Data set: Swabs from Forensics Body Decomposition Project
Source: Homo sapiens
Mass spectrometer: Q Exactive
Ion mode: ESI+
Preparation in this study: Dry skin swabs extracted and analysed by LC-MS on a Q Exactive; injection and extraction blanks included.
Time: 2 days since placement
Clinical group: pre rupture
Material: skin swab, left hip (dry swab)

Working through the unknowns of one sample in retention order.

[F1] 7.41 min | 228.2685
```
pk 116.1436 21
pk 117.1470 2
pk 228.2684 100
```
Ion formula C15H34N+; adduct and structure open. Class: Organonitrogen compounds. Confidence 1.00.
Peaks: 228.2684 precursor; 116.1436 C7H18N+

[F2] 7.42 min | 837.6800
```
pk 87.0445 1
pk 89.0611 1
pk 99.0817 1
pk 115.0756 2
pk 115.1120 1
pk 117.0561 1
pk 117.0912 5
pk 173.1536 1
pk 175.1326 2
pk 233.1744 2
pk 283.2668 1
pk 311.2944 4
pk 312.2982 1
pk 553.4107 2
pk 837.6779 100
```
Low-mass fragments fit 99.0817 C6H11O+, 87.0445 C4H7O2+.

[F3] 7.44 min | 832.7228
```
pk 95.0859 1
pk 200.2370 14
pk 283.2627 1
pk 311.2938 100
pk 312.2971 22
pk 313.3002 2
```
[M+NH4]+ of C48H94O9; a weak lead is CCCCCCCCCCCCCCCCCC(=O)OCCOCCOCCOCCOCCOCCOC(=O)CCCCCCCCCCCCCCCCC or something close to it. Confidence 0.51.
Peaks: 311.2938 C20H39O2+; 200.2370 C13H30N+
Chance of each structure for C48H94O9 [M+NH4]+: CCCCCCCCCCCCCCCCCC(=O)OCCOCCOCCOCCOCCOCCOC(=O)CCCCCCCCCCCCCCCCC: 51%; other: 49%

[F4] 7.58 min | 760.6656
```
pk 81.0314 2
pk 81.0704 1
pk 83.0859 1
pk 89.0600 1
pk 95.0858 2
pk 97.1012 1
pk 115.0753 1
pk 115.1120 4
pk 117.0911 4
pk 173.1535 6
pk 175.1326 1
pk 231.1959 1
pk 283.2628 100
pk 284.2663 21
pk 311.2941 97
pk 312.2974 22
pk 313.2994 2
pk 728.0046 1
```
[M+NH4]+ of C44H86O8; probably CCCCCCCCCCCCCCCCCC(=O)OCCOCCOCCOCCOCCOC(=O)CCCCCCCCCCCCCCC or a near isomer. Class: Glycerolipids. Confidence 0.78.
Peaks: 311.2941 C20H39O2+; 283.2628 C18H35O2+; 173.1535 C10H21O2+; 117.0911 C6H13O2+; 115.1120 C7H15O+
Chance of each structure for C44H86O8 [M+NH4]+: CCCCCCCCCCCCCCCCCC(=O)OCCOCCOCCOCCOCCOC(=O)CCCCCCCCCCCCCCC: 78%; other: 22%

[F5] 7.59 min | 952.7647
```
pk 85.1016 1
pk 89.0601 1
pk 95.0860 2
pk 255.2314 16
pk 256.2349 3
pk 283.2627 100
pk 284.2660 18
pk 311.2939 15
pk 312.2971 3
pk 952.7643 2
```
Ion C52H106NO13+, likely [M+NH4]+ of C52H102O13; structure open. Class: Glycerolipids. Confidence 0.80.
Peaks: 952.7643 precursor; 311.2939 C20H39O2+; 283.2627 C18H35O2+; 255.2314 C16H31O2+
Chance of each structure for C52H102O13 [M+NH4]+: CCCCCCCCCCCCCCCC(=O)OCCOCCOCCOCCOCCOCCOCCOCCOCCOCCOC(=O)CCCCCCCCCCCCCCC: 45%; CCCCCCCCCCCCCCCCCC(=O)OCCOCCOCCOCCOCCOCCOCCOCCOCCOCCOC(=O)CCCCCCCCCCCCC (in silico): 6%; other: 49%

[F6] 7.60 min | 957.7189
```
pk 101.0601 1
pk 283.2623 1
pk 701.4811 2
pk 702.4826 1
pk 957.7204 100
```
Ion C52H102NaO13+, likely [M+Na]+ of C52H102O13; structure open. Class: Glycerolipids. Another ion of the same compound would help confirm this. Confidence 0.75.
Peaks: 957.7204 precursor; 701.4811 C36H70NaO11+; 283.2623 C18H35O2+; 101.0601 C5H9O2+

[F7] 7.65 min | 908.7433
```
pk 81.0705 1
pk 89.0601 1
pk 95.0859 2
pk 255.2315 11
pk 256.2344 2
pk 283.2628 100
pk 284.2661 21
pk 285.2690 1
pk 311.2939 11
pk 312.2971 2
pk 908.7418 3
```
Ion C50H102NO12+, likely [M+NH4]+ of C50H98O12; structure open. Confidence 0.83.
Peaks: 908.7418 precursor; 311.2939 C20H39O2+; 283.2628 C18H35O2+; 255.2315 C16H31O2+
Chance of each structure for C50H98O12 [M+NH4]+: CCCCCCCCCCCCCCCC(=O)OCCOCCOCCOCCOCCOCCOCCOCCOCCOC(=O)CCCCCCCCCCCCCCC: 38%; other: 62%

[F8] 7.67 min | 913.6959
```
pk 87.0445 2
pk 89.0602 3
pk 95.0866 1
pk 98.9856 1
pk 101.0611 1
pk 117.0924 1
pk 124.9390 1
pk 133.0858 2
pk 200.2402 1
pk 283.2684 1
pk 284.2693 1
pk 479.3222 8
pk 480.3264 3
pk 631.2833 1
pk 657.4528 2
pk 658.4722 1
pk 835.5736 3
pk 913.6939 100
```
Ion C50H98NaO12+, likely [M+Na]+ of C50H98O12; structure open. Another ion of the same compound would help confirm this. Confidence 0.77.
Peaks: 913.6939 precursor; 657.4528 C34H66NaO10+; 479.3222 C24H47O9+; 95.0866 C7H11+; 87.0445 C4H7O2+

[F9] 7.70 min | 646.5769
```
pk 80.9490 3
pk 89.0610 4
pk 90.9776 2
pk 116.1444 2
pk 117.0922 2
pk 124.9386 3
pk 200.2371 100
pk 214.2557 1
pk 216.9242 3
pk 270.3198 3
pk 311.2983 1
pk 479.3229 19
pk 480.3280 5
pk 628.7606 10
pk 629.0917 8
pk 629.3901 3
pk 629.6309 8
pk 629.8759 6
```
Formula candidates: C41H76NO4+, score 0.19.

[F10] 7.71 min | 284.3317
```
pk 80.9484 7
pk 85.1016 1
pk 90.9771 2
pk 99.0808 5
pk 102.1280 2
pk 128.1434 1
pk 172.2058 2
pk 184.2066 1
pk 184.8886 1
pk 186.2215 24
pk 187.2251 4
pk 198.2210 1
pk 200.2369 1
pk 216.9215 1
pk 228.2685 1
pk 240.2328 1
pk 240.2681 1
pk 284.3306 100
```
Best ion formula, uncertain: C19H42N+. Confidence 0.77.
Peaks: 284.3306 precursor; 198.2210 C13H28N+ loss of C6H14; 186.2215 C12H28N+ loss of C7H14; 172.2058 C11H26N+; 102.1280 C6H16N+

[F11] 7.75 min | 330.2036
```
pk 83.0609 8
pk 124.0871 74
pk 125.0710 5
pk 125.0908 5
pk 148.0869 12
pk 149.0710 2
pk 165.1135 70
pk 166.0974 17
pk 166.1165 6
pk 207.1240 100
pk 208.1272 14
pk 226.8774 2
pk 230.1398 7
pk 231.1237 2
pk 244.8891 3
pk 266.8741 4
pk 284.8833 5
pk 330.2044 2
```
Low-mass fragments fit 166.0974 C8H12N3O+, 83.0609 C4H7N2+.

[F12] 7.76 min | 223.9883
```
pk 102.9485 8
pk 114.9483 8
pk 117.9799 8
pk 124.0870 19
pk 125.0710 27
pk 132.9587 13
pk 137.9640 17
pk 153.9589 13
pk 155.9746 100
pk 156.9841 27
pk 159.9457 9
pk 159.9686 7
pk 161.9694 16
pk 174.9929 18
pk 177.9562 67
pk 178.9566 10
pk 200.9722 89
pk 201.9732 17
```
Likely inorganic or metal-containing ion. Confidence 0.80.

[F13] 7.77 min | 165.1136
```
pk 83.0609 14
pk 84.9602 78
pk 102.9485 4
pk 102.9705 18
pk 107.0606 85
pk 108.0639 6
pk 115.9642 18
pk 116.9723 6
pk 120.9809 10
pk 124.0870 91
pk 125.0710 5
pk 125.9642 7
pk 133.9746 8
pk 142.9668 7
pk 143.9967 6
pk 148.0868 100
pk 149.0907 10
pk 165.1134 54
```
Best ion formula, uncertain: C8H13N4+. Confidence 0.67.
Peaks: 165.1134 precursor; 148.0868 C8H10N3+ loss of NH3; 124.0870 C6H10N3+ loss of C2H3N; 107.0606 C6H7N2+ loss of C2H6N2; 83.0609 C4H7N2+ loss of C4H6N2

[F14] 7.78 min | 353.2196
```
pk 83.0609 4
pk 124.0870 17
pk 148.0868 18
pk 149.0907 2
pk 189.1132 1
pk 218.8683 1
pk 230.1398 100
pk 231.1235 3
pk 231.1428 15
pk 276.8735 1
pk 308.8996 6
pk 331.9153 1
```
Likely magnesium adduct ion: MgC13H35N3O4S+. Confidence 0.71.

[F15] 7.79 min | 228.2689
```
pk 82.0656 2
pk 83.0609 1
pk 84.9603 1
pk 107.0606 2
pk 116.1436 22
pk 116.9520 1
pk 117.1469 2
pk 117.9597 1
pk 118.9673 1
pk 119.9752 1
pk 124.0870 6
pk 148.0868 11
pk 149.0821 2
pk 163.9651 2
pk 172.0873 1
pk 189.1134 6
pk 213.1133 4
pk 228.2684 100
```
Ion formula C15H34N+; adduct and structure open.

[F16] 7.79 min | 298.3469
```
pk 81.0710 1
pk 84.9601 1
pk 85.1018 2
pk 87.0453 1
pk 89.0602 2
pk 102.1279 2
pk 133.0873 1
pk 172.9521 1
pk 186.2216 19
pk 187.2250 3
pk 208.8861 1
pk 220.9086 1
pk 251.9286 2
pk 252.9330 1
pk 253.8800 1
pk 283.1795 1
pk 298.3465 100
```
Best ion formula, uncertain: C20H44N+. Class: Organonitrogen compounds. Confidence 0.66.
Peaks: 298.3465 precursor; 186.2216 C12H28N+; 102.1279 C6H16N+; 85.1018 C6H13+

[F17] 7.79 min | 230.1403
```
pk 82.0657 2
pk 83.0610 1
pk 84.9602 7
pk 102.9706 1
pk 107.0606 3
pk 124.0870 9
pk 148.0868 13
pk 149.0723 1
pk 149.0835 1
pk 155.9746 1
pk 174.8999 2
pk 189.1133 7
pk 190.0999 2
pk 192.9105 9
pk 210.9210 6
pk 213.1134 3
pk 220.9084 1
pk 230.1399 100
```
Best ion formula, uncertain: C12H16N5+. Confidence 0.66.
Peaks: 230.1399 precursor; 213.1134 C12H13N4+ loss of NH3; 189.1133 C10H13N4+ loss of C2H3N; 149.0835 C7H9N4+ loss of C5H7N; 148.0868 C8H10N3+ loss of C4H6N2; 124.0870 C6H10N3+; 107.0606 C6H7N2+; 83.0610 C4H7N2+; 82.0657 C5H8N+

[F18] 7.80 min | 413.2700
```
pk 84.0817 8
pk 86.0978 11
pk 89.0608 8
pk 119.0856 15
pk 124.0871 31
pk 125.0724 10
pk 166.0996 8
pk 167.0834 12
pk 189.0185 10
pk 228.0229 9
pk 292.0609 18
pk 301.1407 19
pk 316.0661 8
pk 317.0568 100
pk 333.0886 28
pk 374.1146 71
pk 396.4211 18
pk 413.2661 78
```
Low-mass fragments fit 119.0856 C9H11+, 89.0608 C4H9O2+, 84.0817 C5H10N+.

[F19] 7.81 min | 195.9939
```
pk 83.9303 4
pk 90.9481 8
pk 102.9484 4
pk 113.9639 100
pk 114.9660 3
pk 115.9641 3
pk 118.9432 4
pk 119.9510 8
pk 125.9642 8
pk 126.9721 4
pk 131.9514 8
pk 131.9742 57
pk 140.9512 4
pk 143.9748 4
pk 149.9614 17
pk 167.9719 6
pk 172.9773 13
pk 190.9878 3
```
Likely inorganic or metal-containing ion. Confidence 0.80.

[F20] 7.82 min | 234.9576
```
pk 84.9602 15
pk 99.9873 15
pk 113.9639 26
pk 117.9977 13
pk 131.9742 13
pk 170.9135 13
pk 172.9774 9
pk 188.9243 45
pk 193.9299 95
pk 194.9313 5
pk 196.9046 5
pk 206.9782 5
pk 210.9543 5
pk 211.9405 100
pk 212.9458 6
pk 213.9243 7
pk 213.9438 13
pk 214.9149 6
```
Likely inorganic or metal-containing ion. Confidence 0.80.

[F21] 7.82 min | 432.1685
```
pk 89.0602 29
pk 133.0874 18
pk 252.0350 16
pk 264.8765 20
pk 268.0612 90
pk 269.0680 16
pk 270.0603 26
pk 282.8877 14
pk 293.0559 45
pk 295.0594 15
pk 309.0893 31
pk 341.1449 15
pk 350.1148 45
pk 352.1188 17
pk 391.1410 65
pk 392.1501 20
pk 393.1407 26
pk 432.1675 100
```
Low-mass fragments fit 89.0602 C4H9O2+. Commonly read as 89.0602 (polyethylene glycol unit), though other structures fit.

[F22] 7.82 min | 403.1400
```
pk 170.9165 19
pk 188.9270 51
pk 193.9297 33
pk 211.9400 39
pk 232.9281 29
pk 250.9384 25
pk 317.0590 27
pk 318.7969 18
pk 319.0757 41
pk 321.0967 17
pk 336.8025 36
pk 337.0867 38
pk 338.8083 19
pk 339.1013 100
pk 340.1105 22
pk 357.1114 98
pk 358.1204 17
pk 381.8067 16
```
Mass differences fit CH3NO to 358.1204.

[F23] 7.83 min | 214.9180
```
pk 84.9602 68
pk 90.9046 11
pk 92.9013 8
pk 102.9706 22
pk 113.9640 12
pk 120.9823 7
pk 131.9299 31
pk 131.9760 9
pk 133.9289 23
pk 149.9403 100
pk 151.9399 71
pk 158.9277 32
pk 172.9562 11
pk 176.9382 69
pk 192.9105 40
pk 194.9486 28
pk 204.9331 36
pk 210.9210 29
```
Likely inorganic or metal-containing ion. Confidence 0.80.

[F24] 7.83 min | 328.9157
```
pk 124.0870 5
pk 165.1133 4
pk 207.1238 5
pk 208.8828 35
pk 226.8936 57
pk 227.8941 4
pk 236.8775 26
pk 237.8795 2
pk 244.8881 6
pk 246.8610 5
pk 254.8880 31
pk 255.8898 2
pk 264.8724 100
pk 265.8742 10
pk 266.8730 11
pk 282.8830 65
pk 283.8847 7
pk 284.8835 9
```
Likely inorganic or metal-containing ion. Confidence 0.80.

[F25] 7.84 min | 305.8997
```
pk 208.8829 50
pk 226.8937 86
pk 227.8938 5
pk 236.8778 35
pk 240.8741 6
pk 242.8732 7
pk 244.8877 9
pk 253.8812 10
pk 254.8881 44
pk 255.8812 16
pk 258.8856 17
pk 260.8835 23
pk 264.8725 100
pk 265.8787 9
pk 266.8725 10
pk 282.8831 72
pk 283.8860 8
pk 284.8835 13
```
Likely inorganic or metal-containing ion. Confidence 0.80.
